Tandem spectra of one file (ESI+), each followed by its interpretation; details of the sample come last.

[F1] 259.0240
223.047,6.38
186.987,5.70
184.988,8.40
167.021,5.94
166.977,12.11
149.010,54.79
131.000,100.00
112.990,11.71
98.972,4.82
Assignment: Likely metal adduct ion. Eluted at 0.0 min.

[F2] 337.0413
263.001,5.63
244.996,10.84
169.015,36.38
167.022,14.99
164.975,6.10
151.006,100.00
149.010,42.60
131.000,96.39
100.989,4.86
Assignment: Likely metal adduct ion. Eluted at 0.0 min.

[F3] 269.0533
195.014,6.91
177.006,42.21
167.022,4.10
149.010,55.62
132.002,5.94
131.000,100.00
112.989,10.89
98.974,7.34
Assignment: Likely metal adduct ion. Eluted at 0.1 min.

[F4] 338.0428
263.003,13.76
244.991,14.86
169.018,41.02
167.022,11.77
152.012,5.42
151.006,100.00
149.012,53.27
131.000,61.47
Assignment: Tentative formulas, best first: C15H14Cl2N3O2+ (score 0.19, explains 100%). Eluted at 0.5 min.

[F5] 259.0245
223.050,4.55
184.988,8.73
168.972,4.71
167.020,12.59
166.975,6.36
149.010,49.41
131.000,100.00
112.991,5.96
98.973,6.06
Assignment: Likely metal adduct ion. Eluted at 0.6 min.

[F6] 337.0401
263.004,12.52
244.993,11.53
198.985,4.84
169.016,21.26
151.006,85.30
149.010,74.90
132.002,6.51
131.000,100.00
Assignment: Likely metal adduct ion. Eluted at 0.6 min.

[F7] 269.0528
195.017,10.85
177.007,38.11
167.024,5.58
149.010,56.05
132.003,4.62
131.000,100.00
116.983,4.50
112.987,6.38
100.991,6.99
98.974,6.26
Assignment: Likely metal adduct ion. Eluted at 0.7 min.

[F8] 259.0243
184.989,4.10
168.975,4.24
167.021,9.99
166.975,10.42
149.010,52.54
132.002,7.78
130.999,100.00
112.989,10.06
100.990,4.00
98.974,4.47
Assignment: Likely metal adduct ion. Eluted at 1.1 min.

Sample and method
Mass spectrometer: maXis
Study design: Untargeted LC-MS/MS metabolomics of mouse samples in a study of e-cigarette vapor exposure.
Run type: blank
Method: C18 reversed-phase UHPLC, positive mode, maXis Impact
Study: SEED - - E-cig
Keywords: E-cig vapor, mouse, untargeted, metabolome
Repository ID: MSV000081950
